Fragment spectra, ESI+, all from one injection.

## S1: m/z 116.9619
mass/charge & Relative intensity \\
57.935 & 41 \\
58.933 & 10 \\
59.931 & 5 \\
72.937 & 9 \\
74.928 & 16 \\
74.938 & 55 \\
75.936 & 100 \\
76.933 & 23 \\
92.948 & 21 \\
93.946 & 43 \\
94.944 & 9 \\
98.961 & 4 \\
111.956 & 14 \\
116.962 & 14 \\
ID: Reads as inorganic or metal-containing ion. Confidence 0.80. Eluted at 0.2 min.

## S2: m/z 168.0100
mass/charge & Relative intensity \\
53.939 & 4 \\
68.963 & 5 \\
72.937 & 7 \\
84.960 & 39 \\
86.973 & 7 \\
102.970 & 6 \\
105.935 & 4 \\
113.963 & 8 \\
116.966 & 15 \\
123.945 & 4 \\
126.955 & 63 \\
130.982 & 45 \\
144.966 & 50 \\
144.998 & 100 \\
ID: Reads as inorganic or metal-containing ion. Confidence 0.80. Eluted at 0.4 min.

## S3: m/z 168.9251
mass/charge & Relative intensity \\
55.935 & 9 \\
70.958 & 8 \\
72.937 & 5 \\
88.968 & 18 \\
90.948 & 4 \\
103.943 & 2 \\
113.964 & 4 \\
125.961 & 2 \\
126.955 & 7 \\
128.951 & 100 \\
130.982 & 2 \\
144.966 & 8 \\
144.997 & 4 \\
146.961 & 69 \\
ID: Reads as inorganic or metal-containing ion. Confidence 0.80. Eluted at 0.4 min.

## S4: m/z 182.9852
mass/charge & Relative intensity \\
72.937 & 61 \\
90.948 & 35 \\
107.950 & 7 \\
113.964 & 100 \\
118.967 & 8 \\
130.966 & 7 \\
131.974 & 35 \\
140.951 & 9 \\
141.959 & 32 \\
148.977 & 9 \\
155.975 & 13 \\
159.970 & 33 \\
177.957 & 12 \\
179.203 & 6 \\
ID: Reads as inorganic or metal-containing ion. Confidence 0.80. Eluted at 0.0 min.

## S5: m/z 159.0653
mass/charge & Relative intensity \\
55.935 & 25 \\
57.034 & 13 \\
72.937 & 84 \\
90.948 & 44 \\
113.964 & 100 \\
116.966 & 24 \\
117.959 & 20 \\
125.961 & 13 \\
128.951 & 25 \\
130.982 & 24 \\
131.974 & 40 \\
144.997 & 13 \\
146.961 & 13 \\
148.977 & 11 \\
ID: Reads as inorganic or metal-containing ion. A better scan would help confirm this. Confidence 0.78. Eluted at 0.3 min.

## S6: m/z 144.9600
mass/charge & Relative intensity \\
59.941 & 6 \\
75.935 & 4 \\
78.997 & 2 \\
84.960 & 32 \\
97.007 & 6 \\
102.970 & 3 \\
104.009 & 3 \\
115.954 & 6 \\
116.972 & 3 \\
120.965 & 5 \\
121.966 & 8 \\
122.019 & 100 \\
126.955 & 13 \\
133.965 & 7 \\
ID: Reads as inorganic or metal-containing ion. Confidence 0.80. Eluted at 0.2 min.

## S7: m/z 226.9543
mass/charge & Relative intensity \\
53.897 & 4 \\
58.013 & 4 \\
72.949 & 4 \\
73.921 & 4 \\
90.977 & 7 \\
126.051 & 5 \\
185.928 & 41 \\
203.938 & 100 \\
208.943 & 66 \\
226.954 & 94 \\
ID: Reads as inorganic or metal-containing ion. Confidence 0.80. Eluted at 0.2 min.

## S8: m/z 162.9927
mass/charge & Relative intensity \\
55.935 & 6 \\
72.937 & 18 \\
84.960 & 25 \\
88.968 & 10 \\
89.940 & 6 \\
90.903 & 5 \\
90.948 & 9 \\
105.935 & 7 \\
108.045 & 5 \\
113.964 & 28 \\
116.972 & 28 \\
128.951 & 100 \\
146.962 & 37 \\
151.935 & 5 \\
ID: Reads as inorganic or metal-containing ion. Confidence 0.80. Eluted at 0.3 min.

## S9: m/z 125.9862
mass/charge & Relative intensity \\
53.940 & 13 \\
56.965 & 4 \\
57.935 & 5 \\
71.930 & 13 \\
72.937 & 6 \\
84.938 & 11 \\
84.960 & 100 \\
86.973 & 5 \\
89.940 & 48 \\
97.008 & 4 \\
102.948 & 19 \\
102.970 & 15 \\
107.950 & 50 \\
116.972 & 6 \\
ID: Reads as inorganic or metal-containing ion. Confidence 0.80. Eluted at 0.2 min.

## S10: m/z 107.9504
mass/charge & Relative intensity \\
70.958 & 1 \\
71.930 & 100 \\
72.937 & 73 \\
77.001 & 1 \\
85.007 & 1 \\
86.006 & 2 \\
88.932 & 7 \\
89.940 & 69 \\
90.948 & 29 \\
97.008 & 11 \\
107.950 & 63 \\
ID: Reads as inorganic or metal-containing ion. Confidence 0.80. Eluted at 0.1 min.

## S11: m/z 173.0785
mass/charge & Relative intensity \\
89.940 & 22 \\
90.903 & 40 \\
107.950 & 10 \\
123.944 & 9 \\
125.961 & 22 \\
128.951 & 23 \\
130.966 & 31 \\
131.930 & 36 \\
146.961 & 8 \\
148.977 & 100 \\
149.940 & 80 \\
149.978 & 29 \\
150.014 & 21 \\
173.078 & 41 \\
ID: Ion formula probably C6H14NaO4+. This spectrum alone may not be enough to confirm it. Much of the strong signal is not assigned to this ion. Eluted at 0.4 min.

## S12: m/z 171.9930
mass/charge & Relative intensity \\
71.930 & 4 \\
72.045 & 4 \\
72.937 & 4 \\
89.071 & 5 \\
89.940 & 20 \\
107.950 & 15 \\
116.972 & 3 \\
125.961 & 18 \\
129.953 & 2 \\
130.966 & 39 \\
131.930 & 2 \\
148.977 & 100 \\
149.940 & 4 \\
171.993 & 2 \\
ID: Reads as inorganic or metal-containing ion. Confidence 0.80. Eluted at 0.0 min.

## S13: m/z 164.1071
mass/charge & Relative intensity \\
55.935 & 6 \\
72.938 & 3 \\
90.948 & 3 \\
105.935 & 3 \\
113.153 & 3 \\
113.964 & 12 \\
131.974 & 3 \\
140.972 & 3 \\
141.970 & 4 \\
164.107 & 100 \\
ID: Ion formula probably C10H14NO+. Eluted at 0.5 min.

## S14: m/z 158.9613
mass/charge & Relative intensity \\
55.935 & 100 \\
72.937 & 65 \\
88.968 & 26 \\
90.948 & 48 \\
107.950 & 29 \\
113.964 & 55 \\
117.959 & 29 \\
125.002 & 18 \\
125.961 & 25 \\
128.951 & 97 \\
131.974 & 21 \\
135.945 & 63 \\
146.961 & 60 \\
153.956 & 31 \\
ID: Reads as inorganic or metal-containing ion. Confidence 0.80. Eluted at 0.1 min.

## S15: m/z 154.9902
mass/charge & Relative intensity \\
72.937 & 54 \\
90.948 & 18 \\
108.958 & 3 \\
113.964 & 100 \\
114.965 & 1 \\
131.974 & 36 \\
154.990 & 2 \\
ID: Reads as inorganic or metal-containing ion. Confidence 0.80. Eluted at 0.1 min.

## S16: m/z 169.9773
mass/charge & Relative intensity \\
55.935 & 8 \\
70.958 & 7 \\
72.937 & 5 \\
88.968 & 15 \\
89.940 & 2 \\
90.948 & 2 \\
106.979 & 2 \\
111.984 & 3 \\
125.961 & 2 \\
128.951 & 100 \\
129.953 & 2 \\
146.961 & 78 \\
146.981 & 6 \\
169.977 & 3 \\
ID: Reads as inorganic or metal-containing ion. Confidence 0.80. Eluted at 0.2 min.

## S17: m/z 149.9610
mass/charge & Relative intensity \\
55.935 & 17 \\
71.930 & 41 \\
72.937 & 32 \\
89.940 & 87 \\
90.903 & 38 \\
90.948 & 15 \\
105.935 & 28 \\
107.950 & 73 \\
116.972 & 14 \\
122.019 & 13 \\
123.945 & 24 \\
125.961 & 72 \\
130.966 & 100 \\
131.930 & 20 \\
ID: Reads as inorganic or metal-containing ion. Confidence 0.80. Eluted at 0.3 min.

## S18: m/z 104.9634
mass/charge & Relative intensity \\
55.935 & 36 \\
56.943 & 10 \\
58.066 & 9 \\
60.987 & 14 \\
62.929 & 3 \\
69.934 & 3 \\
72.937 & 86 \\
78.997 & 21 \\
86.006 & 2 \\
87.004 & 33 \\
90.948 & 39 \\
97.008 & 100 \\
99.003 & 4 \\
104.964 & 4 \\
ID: Reads as inorganic or metal-containing ion. Confidence 0.80. Eluted at 0.3 min.

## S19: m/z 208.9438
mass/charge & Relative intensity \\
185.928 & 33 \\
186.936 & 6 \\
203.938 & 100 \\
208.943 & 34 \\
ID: Reads as inorganic or metal-containing ion. Confidence 0.80. Eluted at 0.1 min.

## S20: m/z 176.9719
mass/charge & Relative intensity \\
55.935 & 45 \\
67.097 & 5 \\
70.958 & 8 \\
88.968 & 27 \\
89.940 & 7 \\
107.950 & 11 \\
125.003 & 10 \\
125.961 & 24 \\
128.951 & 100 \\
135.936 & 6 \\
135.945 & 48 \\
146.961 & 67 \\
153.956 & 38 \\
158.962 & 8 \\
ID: Reads as inorganic or metal-containing ion. Confidence 0.80. Eluted at 0.1 min.

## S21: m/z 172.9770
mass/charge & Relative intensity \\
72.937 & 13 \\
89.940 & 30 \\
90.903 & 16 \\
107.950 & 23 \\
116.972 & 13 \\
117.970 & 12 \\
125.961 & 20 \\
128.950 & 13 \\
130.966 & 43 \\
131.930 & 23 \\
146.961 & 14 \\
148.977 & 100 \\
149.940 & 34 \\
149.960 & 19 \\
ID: Reads as inorganic or metal-containing ion. Confidence 0.80. Eluted at 0.3 min.

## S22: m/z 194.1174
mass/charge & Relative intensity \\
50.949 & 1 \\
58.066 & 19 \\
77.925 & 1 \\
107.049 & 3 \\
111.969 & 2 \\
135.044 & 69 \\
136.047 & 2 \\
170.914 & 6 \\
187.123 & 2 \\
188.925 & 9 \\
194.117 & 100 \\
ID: [M]+ of C11H16NO2; best candidate, uncertain: (4-carboxyphenyl)methyl-trimethylazanium, C[N+](C)(C)Cc1ccc(C(=O)O)cc1. Confidence 0.57. Eluted at 0.1 min.
Peak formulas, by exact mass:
- 58.066 C3H8N+
- 135.044 C8H7O2+ (C3H9N lost)
- 194.117 C11H16NO2+ (precursor)
Chance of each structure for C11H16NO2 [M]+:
- 57% (4-carboxyphenyl)methyl-trimethylazanium, C[N+](C)(C)Cc1ccc(C(=O)O)cc1
- 6% (3-carboxyphenyl)methyl-trimethylazanium, C[N+](C)(C)Cc1cccc(C(=O)O)c1
- 37% none of these

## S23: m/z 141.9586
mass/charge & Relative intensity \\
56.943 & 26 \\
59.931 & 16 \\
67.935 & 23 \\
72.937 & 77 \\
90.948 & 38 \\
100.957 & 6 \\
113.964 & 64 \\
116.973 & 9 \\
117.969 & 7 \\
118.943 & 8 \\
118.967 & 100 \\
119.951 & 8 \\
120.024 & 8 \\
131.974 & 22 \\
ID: Reads as inorganic or metal-containing ion. Confidence 0.80. Eluted at 0.2 min.

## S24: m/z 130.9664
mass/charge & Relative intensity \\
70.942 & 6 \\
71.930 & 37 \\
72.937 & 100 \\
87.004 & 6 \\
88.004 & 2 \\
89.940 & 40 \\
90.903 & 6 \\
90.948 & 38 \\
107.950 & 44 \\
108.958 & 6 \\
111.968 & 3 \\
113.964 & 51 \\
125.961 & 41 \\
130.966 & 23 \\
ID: Reads as inorganic or metal-containing ion. Confidence 0.80. Eluted at 0.0 min.

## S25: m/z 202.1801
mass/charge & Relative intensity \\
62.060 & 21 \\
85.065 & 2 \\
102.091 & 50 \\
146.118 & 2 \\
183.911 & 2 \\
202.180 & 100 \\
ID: Likely 4-Hydroxy-1-(2-hydroxyethyl)-2,2,6,6-tetramethylpiperidine, CC1(C)CC(O)CC(C)(C)N1CCO (C11H23NO2, [M+H]+). Class: Piperidines. Confidence 0.78. Eluted at 0.3 min.
Peak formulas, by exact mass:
- 62.060 C2H8NO+
- 85.065 C5H9O+
- 102.091 C5H12NO+
- 202.180 C11H24NO2+ (precursor)
Chance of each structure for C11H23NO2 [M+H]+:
- 78% 4-Hydroxy-1-(2-hydroxyethyl)-2,2,6,6-tetramethylpiperidine, CC1(C)CC(O)CC(C)(C)N1CCO
- 4% 1-(2-hydroxyethyl)-2,2,5,6-tetramethylpiperidin-4-ol, CC1C(O)CC(C)(C)N(CCO)C1C
- 4% 1-(2-hydroxyethyl)-2,2,5,5-tetramethylpiperidin-4-ol, CC1(C)CN(CCO)C(C)(C)CC1O
- 14% none of these

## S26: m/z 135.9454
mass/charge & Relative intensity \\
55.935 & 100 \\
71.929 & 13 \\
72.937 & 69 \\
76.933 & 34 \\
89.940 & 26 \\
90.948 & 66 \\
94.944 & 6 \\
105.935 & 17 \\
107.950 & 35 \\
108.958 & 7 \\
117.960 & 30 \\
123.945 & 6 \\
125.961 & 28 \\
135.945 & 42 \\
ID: Reads as inorganic or metal-containing ion. Confidence 0.80. Eluted at 0.0 min.

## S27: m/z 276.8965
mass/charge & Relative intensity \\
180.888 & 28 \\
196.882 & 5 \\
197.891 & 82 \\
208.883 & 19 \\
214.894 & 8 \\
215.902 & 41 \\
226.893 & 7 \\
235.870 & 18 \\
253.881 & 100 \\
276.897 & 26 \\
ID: Reads as inorganic or metal-containing ion. Confidence 0.80. Eluted at 0.0 min.

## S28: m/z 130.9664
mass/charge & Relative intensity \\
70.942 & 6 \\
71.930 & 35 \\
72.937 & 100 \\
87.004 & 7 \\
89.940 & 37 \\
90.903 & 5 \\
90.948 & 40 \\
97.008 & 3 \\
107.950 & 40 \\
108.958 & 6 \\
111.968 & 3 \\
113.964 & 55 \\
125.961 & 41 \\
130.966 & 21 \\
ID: Reads as inorganic or metal-containing ion. Confidence 0.80. Eluted at 0.5 min.

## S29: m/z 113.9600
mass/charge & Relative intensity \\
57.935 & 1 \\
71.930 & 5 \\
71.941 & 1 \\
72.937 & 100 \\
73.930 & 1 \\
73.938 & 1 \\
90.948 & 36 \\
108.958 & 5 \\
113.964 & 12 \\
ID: Reads as inorganic or metal-containing ion. Confidence 0.80. Eluted at 0.2 min.

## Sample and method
Mass spectrometer: Q Exactive
Method: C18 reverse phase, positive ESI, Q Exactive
Run type: blank
Title: ABX 3D Mouse Plates 17-21
